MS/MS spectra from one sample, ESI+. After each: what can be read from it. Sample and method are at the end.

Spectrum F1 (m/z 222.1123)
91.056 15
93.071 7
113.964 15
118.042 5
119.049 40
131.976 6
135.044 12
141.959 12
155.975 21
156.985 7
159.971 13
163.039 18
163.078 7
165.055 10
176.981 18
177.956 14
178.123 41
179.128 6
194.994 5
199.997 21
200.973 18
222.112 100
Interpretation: Likely formula C12H15NO3 ([M+H]+, ion C12H16NO3+). Observed at 221 s.

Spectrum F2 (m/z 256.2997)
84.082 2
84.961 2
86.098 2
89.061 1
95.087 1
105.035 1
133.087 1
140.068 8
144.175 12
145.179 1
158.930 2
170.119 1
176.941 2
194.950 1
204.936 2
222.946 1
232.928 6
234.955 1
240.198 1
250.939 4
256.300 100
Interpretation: Ion formula C17H38N+; adduct and structure open. This scan alone may not settle the call. Observed at 222 s.

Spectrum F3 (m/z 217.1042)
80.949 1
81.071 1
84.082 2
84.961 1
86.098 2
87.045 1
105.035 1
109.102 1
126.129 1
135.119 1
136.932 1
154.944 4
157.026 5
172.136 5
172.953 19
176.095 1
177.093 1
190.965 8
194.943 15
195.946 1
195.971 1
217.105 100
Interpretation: Small ions: 81.071 C6H9+. Observed at 222 s.

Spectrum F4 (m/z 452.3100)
84.082 4 C5H10N+
86.097 4 C5H12N+
98.060 2 C5H8NO+
98.986 5
110.072 33 C5H8N3+
111.057 12 C5H7N2O+
112.088 5 C5H10N3+
116.072 3 C5H10NO2+
126.113 3
129.104 3 C6H13N2O+
133.102 3 C10H13+
140.070 2 C7H10NO2+
156.077 23 C6H10N3O2+
157.063 23
270.975 3
301.146 10
386.459 2
394.962 2
406.306 22 C23H40N3O3+ loss of CH2O2
413.266 41
452.311 100 precursor
Interpretation: Likely formula C24H41N3O5 ([M+H]+, ion C24H42N3O5+). This scan alone may not settle the call. Observed at 223 s.
Chance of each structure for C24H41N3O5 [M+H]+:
- 10% O=C(O)CCCCCCCCCCCCCCCCC(=O)NC(Cc1cnc[nH]1)C(=O)O (in silico)
- 3% O=C(CCCCCCCC1OC1CCCCCCCCO)NC(Cc1cnc[nH]1)C(=O)O (in silico)
- 87% something else

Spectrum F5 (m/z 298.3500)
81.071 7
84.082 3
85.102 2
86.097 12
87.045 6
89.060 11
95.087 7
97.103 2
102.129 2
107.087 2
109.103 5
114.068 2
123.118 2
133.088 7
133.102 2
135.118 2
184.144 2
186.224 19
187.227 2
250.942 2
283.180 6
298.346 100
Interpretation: Small ions: 102.129 C6H16N+, 95.087 C7H11+, 89.060 C4H9O2+, 87.045 C4H7O2+, 86.097 C5H12N+, 85.102 C6H13+, 84.082 C5H10N+, 81.071 C6H9+. Observed at 225 s.

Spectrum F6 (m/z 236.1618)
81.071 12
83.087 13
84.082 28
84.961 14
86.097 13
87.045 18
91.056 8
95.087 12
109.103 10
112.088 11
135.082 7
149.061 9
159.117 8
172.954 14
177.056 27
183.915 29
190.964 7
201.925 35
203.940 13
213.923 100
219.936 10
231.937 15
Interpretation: Small ions: 109.103 C8H13+, 95.087 C7H11+, 87.045 C4H7O2+, 86.097 C5H12N+, 84.082 C5H10N+, 83.087 C6H11+, 81.071 C6H9+. Observed at 225 s.

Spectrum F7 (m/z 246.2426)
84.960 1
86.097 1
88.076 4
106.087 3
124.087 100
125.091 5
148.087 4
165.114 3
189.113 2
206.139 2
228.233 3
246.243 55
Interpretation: Ion formula C14H32NO2+; adduct and structure open. Observed at 226 s.

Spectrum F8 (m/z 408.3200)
80.949 4
81.071 3 C6H9+
82.982 2
83.087 2 C6H11+
84.082 4 C5H10N+
86.098 15 C5H12N+
90.978 3
95.061 27 C5H7N2+
110.072 3 C5H8N3+
112.088 33
114.067 5 C4H8N3O+
120.082 3 C8H10N+
176.072 4 C10H10NO2+
391.260 3
408.322 100 precursor
Interpretation: Likely formula C23H41N3O3 ([M+H]+, ion C23H42N3O3+). Observed at 226 s.
Chance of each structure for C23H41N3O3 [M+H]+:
- 7% CCCCCCCCCCCCCCCCC(=O)NC(Cc1ncc[nH]1)C(=O)O
- 3% 2-(heptadecanoylamino)-3-(1H-imidazol-5-yl)propanoic acid, CCCCCCCCCCCCCCCCC(=O)NC(Cc1cnc[nH]1)C(=O)O (in silico)
- 90% something else

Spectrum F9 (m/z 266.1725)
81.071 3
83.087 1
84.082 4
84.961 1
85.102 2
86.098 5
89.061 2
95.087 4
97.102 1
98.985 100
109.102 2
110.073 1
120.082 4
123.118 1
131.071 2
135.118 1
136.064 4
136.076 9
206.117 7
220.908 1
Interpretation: Ion formula probably C15H24NO3+. May be an in-source fragment. Much of the strong signal is not assigned to this ion. Observed at 226 s.

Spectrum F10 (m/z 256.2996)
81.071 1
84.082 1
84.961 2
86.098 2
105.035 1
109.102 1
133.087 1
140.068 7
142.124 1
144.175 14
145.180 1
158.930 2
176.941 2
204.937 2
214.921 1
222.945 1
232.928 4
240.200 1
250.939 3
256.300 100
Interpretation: Ion formula C17H38N+; adduct and structure open. This scan alone may not settle the call. Observed at 227 s.

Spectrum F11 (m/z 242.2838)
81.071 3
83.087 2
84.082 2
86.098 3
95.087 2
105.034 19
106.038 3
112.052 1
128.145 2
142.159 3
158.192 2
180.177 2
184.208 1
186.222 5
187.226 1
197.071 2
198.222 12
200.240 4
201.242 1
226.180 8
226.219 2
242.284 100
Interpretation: Ion formula C16H36N+; adduct and structure open. This scan alone may not settle the call. Observed at 234 s.

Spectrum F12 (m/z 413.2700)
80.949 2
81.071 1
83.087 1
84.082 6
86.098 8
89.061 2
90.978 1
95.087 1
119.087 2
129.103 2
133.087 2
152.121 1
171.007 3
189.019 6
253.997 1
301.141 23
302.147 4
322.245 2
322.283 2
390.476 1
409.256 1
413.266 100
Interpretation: Small ions: 119.087 C9H11+, 95.087 C7H11+, 89.061 C4H9O2+, 86.098 C5H12N+, 84.082 C5H10N+, 83.087 C6H11+, 81.071 C6H9+. Observed at 234 s.

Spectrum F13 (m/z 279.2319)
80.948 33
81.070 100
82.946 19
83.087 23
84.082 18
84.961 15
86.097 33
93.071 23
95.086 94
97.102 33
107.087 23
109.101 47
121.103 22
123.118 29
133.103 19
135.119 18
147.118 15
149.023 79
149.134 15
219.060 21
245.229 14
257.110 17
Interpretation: Small ions: 149.134 C11H17+, 147.118 C11H15+, 123.118 C9H15+, 121.103 C9H13+, 109.101 C8H13+, 107.087 C8H11+, 97.102 C7H13+, 95.086 C7H11+, 93.071 C7H9+, 86.097 C5H12N+, 83.087 C6H11+, 81.070 C6H9+. Observed at 235 s.

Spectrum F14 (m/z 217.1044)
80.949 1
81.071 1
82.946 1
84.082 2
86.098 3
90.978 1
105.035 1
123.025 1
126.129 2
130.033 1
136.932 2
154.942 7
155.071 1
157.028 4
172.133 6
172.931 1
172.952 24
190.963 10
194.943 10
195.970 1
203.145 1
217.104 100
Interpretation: Small ions: 81.071 C6H9+. Observed at 237 s.

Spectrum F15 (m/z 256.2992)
84.082 1
84.961 2
86.098 1 C5H12N+
140.068 5
144.175 13 C9H22N+
145.180 1
158.930 1
176.938 2
204.936 1
212.241 1
222.947 1
232.928 3
250.939 2
256.300 100 precursor
Interpretation: Ion formula C17H38N+; adduct and structure open. Class: Organonitrogen compounds. This scan alone may not settle the call. Observed at 237 s.

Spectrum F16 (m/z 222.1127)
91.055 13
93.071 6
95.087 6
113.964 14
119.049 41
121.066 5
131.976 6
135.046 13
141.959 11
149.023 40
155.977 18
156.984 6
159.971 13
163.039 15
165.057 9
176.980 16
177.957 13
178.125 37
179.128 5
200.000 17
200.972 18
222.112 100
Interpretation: Ion formula probably C12H16NO3+. Observed at 237 s.

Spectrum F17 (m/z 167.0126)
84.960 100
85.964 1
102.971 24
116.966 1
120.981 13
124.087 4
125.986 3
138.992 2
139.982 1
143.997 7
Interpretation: Reads as inorganic or metal-containing ion. Observed at 238 s.

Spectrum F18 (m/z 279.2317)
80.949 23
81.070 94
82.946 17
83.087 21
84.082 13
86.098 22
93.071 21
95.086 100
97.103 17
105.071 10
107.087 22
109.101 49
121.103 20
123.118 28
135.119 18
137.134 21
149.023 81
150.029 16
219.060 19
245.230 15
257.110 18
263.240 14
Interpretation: Small ions: 123.118 C9H15+, 121.103 C9H13+, 109.101 C8H13+, 107.087 C8H11+, 105.071 C8H9+, 97.103 C7H13+, 95.086 C7H11+, 93.071 C7H9+, 86.098 C5H12N+, 83.087 C6H11+, 81.070 C6H9+. Observed at 240 s.

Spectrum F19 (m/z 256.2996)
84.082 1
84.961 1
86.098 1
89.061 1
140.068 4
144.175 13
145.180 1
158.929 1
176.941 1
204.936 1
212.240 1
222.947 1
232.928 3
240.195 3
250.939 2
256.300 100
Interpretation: Ion formula C17H38N+; adduct and structure open. This scan alone may not settle the call. Observed at 242 s.

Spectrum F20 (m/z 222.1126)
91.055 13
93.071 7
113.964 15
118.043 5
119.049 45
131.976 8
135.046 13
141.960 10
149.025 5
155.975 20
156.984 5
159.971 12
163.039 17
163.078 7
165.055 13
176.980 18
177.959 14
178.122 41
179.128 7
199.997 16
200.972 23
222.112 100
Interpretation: Ion formula C12H16NO3+; adduct and structure open. Observed at 243 s.

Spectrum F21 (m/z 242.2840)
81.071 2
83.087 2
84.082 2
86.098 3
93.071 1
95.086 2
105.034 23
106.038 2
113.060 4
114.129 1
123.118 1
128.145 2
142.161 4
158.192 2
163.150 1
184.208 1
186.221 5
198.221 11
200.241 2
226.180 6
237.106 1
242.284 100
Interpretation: Ion formula C16H36N+; adduct and structure open. Observed at 244 s.

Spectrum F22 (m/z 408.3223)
80.949 2
81.071 2 C6H9+
83.061 3 C4H7N2+
83.087 1
84.082 7 C5H10N+
86.097 9 C5H12N+
93.071 1
95.061 23 C5H7N2+
95.086 2 C7H11+
98.985 2
110.073 1
112.087 36 C5H10N3+
113.036 2 C4H5N2O2+
113.072 7 C5H9N2O+
114.066 13 C4H8N3O+
129.104 1
176.072 2 C10H10NO2+
198.885 1
332.224 1
391.258 2
391.304 5
408.322 100 precursor
Interpretation: Likely formula C23H41N3O3 ([M+H]+, ion C23H42N3O3+). Observed at 244 s.
Chance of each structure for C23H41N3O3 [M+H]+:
- 7% CCCCCCCCCCCCCCCCC(=O)NC(Cc1ncc[nH]1)C(=O)O
- 3% 2-(heptadecanoylamino)-3-(1H-imidazol-5-yl)propanoic acid, CCCCCCCCCCCCCCCCC(=O)NC(Cc1cnc[nH]1)C(=O)O (in silico)
- 90% something else

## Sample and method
Mass spectrometer: Q Exactive
Run type: blank
Data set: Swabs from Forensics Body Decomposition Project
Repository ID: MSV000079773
